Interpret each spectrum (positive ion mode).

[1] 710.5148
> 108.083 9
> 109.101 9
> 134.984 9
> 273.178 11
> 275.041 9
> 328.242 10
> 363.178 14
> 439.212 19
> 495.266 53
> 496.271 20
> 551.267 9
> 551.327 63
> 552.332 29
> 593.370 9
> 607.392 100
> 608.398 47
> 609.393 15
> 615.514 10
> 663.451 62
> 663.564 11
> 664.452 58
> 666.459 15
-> By mass alone: 109.101 C8H13+. No formula scored well. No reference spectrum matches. tR 9.4 min.

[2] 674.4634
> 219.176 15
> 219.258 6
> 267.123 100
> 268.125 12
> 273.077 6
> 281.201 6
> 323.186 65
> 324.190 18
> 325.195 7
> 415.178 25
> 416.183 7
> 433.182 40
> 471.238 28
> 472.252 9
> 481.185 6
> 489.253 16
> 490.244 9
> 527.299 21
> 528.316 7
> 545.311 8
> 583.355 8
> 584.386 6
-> Likely CC(C)(C)c1cc(CCC(=O)OCC(CO)(CO)COC(=O)CCc2cc(C(C)(C)C)c(O)c(C(C)(C)C)c2)cc(C(C)(C)C)c1O (C39H60O8, [M+NH4]+). Confidence 0.75. tR 8.5 min.
Chance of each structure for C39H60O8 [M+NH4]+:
- CC(C)(C)c1cc(CCC(=O)OCC(CO)(CO)COC(=O)CCc2cc(C(C)(C)C)c(O)c(C(C)(C)C)c2)cc(C(C)(C)C)c1O: 0.75
- something else: 0.25
Peak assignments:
- 267.123: C14H19O5+
- 323.186: C18H27O5+
- 433.182: C23H29O8+
- 490.244: C26H36NO8+ loss of C13H28
- 545.311: C31H45O8+ loss of C8H19N

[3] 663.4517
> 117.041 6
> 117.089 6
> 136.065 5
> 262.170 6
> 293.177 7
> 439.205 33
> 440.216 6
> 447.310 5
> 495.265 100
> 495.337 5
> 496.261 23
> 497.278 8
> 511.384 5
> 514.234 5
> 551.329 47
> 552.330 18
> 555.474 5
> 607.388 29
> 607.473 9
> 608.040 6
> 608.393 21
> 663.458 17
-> [M+H]+ of C42H63O4P; best candidate, uncertain: Tris(2,4-di-tert-butylphenyl)phosphate, CC(C)(C)c1ccc(OP(=O)(Oc2ccc(C(C)(C)C)cc2C(C)(C)C)Oc2ccc(C(C)(C)C)cc2C(C)(C)C)c(C(C)(C)C)c1. Confidence 0.50. tR 9.0 min.
Chance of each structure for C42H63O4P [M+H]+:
- Tris(2,4-di-tert-butylphenyl)phosphate, CC(C)(C)c1ccc(OP(=O)(Oc2ccc(C(C)(C)C)cc2C(C)(C)C)Oc2ccc(C(C)(C)C)cc2C(C)(C)C)c(C(C)(C)C)c1: 0.50
- tris(2,3-ditert-butylphenyl) phosphate, CC(C)(C)c1cccc(OP(=O)(Oc2cccc(C(C)(C)C)c2C(C)(C)C)Oc2cccc(C(C)(C)C)c2C(C)(C)C)c1C(C)(C)C: 0.05
- tris(2,5-ditert-butylphenyl) phosphate, CC(C)(C)c1ccc(C(C)(C)C)c(OP(=O)(Oc2cc(C(C)(C)C)ccc2C(C)(C)C)Oc2cc(C(C)(C)C)ccc2C(C)(C)C)c1: 0.04
- tris(3,4-ditert-butylphenyl) phosphate, CC(C)(C)c1ccc(OP(=O)(Oc2ccc(C(C)(C)C)c(C(C)(C)C)c2)Oc2ccc(C(C)(C)C)c(C(C)(C)C)c2)cc1C(C)(C)C: 0.03
- tris(3,5-ditert-butylphenyl) phosphate, CC(C)(C)c1cc(OP(=O)(Oc2cc(C(C)(C)C)cc(C(C)(C)C)c2)Oc2cc(C(C)(C)C)cc(C(C)(C)C)c2)cc(C(C)(C)C)c1: 0.03
- something else: 0.35
Peak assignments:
- 439.205: C26H32O4P+
- 495.265: C30H40O4P+ loss of C12H24
- 497.278: C30H42O4P+ loss of C12H22
- 551.329: C34H48O4P+ loss of C8H16
- 607.388: C38H56O4P+ loss of C4H8
- 663.458: C42H64O4P+ (precursor)

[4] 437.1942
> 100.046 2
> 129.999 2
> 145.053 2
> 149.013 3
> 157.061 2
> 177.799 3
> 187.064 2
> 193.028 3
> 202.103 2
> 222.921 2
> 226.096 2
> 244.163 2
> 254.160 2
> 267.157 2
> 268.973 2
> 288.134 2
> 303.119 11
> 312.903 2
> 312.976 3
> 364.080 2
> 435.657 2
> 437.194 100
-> Composition C24H30NaO6+; not identified further. This ion alone may not settle the call. tR 6.1 min.

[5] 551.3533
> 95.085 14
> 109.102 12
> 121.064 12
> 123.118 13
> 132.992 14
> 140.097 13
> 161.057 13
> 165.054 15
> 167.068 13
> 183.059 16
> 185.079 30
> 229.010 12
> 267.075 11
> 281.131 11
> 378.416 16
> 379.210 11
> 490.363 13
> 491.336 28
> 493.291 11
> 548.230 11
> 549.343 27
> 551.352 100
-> Best ion formula, uncertain: C29H52NaO8+. This scan alone may not settle the call. tR 9.4 min.

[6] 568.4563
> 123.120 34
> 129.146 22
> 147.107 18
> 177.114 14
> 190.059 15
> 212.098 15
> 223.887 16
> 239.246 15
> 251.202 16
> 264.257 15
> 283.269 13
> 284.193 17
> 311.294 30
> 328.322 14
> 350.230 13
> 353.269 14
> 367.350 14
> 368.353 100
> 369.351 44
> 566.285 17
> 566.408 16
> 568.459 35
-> Best ion formula, uncertain: C33H62NO6+. This scan alone may not settle the call. Much of the strong signal is not assigned to this ion. tR 8.5 min.

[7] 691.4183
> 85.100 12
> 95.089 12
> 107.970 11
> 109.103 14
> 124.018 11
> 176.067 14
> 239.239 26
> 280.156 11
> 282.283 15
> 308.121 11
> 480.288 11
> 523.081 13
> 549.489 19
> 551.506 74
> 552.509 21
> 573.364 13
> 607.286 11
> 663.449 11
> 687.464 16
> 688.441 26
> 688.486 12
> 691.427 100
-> By mass alone: 85.100 C6H13+. No formula scored well. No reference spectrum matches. tR 9.3 min.

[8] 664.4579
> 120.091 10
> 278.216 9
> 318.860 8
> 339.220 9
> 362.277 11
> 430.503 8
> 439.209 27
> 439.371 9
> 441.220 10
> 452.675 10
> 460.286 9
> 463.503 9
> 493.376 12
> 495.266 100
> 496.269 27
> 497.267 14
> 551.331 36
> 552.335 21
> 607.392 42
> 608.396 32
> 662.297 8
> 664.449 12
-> Best ion formula, uncertain: C42H64O4P+. The selected precursor is its M+1 isotope peak. Confidence 0.86. tR 8.7 min.

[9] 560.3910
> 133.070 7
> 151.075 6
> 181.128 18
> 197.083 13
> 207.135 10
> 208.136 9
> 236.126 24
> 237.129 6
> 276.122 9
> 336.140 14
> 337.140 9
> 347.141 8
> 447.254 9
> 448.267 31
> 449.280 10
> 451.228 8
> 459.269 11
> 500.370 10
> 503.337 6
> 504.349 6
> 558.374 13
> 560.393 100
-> Best ion formula, uncertain: C31H55NNaO6+. This scan alone may not settle the call. tR 9.6 min.

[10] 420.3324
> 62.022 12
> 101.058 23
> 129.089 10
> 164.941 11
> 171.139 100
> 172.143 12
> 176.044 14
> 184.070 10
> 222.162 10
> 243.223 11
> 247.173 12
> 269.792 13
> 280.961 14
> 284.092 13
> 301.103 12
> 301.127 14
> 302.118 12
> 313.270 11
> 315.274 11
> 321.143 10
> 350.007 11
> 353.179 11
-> Best ion formula, uncertain: C22H46NO6+. Much of the strong signal is not assigned to this ion. tR 8.6 min.

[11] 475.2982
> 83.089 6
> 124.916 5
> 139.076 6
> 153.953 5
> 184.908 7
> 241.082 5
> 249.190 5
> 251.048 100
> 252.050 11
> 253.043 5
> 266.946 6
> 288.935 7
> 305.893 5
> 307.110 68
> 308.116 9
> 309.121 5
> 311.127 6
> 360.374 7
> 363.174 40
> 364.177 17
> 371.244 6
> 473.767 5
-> Best ion formula, uncertain: C28H44O4P+. This scan alone may not settle the call. tR 8.4 min.

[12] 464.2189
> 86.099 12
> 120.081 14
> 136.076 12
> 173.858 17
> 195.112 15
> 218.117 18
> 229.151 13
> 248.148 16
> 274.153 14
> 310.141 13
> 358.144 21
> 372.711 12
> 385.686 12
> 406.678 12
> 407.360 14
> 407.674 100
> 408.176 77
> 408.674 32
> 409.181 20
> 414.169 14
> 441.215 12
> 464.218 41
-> By mass alone: 120.081 C8H10N+. No formula scored well. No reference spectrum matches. tR 4.4 min.

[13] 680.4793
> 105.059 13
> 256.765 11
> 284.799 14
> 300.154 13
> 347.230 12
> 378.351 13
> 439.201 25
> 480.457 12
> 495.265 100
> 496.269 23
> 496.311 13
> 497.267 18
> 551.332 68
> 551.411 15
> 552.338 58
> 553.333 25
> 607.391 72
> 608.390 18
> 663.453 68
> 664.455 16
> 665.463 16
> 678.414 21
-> Best ion formula, uncertain: C42H67NO4P+. Class: Organic phosphoric acids and derivatives. Confidence 0.86. tR 9.1 min.
Peak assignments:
- 439.201: C26H32O4P+
- 480.457: C34H58N+
- 495.265: C30H40O4P+ loss of C12H27N
- 607.391: C38H56O4P+ loss of C4H11N
- 663.453: C42H64O4P+ loss of NH3

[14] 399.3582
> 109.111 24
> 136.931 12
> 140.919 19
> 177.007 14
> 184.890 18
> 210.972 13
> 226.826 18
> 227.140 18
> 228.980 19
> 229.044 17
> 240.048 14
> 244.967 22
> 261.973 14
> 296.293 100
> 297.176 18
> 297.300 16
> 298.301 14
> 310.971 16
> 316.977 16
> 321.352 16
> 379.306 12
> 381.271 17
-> Ion C23H47N2O3+, likely [M+H]+ of C23H46N2O3; structure open. Much of the strong signal is not assigned to this ion. tR 6.7 min.

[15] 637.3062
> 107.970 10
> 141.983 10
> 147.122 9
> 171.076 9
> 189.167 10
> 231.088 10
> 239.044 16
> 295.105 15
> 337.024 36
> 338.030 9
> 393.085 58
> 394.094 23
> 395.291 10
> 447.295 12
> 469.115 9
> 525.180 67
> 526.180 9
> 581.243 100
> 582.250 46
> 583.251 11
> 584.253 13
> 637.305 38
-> Best ion formula, uncertain: C23H46N6NaO13+. This scan alone may not settle the call. tR 8.7 min.

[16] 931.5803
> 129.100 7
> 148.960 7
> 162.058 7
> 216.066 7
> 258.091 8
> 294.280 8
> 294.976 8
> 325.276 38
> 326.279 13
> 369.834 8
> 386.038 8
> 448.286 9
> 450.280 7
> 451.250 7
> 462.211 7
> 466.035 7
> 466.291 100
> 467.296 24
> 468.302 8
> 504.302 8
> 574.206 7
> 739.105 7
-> Best ion formula, uncertain: C44H89N2O14P2+. This scan alone may not settle the call. Confidence 0.79. tR 6.6 min.
Peak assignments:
- 216.066: C12H10NO3+
- 258.091: C18H12NO+
- 294.280: C19H36NO+

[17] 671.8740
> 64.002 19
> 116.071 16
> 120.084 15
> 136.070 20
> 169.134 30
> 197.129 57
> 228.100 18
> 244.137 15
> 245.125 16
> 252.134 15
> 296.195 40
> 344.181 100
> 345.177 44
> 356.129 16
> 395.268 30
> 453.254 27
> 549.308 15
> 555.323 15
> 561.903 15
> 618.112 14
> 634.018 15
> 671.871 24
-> By mass alone: 169.134 C9H17N2O+, 116.071 C5H10NO2+. No formula scored well. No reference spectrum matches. tR 4.6 min.

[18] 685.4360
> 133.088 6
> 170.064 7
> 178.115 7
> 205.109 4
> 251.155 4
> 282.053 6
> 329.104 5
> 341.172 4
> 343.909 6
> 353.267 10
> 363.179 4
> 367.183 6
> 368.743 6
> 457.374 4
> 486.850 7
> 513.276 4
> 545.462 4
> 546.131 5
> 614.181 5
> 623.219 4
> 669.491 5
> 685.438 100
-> Composition C42H63NaO4P+; not identified further. This ion alone may not settle the call. tR 8.4 min.

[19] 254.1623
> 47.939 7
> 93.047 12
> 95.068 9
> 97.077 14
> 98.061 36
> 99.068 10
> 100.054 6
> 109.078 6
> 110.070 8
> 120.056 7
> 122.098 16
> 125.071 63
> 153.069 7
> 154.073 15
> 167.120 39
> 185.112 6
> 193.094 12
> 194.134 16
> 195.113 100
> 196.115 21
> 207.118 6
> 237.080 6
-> [M+H]+ of C11H19N5O2; a weak lead is Verpacamide A, NC(N)=NCCCC1NC(=O)C2CCCN2C1=O or something close to it. Class: Carboxylic acids and derivatives. Confidence 0.63. tR 0.3 min.
Chance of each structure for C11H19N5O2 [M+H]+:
- Verpacamide A, NC(N)=NCCCC1NC(=O)C2CCCN2C1=O: 0.63
- something else: 0.37
Peak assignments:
- 97.077: C5H9N2+ loss of C6H11N3O2
- 98.061: C5H8NO+ loss of C6H12N4O
- 110.070: C5H8N3+ loss of C6H12N2O2
- 120.056: C6H6N3+ loss of C5H14N2O2
- 125.071: C6H9N2O+ loss of C5H11N3O
- 195.113: C10H15N2O2+ loss of CH5N3

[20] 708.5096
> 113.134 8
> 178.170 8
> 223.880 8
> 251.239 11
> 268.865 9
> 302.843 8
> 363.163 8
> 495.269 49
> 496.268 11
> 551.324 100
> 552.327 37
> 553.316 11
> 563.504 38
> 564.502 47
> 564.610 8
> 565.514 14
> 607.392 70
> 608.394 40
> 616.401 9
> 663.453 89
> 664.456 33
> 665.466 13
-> Mass differences fit C2H7N to 663.453. No formula scored well. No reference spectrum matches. tR 9.5 min.

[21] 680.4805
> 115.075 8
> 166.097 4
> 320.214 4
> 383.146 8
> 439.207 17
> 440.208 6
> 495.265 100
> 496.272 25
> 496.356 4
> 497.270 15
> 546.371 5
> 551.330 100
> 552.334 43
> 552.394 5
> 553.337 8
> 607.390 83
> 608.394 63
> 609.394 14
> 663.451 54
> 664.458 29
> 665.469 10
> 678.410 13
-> Likely Tris(2,4-di-tert-butylphenyl)phosphate, CC(C)(C)c1ccc(OP(=O)(Oc2ccc(C(C)(C)C)cc2C(C)(C)C)Oc2ccc(C(C)(C)C)cc2C(C)(C)C)c(C(C)(C)C)c1 or a close isomer (C42H63O4P, [M+NH4]+). Class: Organic phosphoric acids and derivatives. Confidence 0.85. tR 9.6 min.
Chance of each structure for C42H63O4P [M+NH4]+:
- Tris(2,4-di-tert-butylphenyl)phosphate, CC(C)(C)c1ccc(OP(=O)(Oc2ccc(C(C)(C)C)cc2C(C)(C)C)Oc2ccc(C(C)(C)C)cc2C(C)(C)C)c(C(C)(C)C)c1: 0.43
- something else: 0.57
Peak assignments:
- 495.265: C30H40O4P+ loss of C12H27N
- 496.356: C28H51NO4P+ loss of C14H16
- 546.371: C32H53NO4P+ loss of C10H14
- 551.330: C34H48O4P+ loss of C8H19N
- 607.390: C38H56O4P+ loss of C4H11N
- 663.451: C42H64O4P+ loss of NH3

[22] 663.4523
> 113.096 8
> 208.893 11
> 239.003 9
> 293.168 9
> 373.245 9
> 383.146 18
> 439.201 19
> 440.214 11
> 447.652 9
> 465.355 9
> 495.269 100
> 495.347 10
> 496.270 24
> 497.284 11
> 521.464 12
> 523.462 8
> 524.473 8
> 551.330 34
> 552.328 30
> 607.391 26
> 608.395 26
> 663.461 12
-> Ion C42H64O4P+, likely [M+H]+ of C42H63O4P; structure open. tR 8.5 min.

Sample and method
Species named by the depositors: Homo sapiens
Acquired on: maXis
Preparation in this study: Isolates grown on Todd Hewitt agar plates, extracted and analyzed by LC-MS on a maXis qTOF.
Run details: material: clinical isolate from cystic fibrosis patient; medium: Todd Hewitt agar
Data set: CF Strains Todd Hewitt Agar
